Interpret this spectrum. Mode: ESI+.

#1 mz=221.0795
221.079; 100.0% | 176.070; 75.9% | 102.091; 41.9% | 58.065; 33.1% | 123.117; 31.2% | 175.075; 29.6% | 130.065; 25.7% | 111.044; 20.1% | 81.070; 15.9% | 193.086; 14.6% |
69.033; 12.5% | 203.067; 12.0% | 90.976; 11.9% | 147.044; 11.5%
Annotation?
Tentative composition C12H13O4+. Elutes at 132 s.

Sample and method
Species: Alternaria
Mass spectrometer: Q Exactive
Preparation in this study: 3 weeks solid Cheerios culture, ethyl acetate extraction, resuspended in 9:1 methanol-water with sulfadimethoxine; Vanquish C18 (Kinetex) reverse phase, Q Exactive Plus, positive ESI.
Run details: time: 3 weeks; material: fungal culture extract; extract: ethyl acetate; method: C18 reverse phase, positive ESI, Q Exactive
Title: Chemical and Genetic Fungal Diversity
Keywords: LCMS, ALTERNARIA
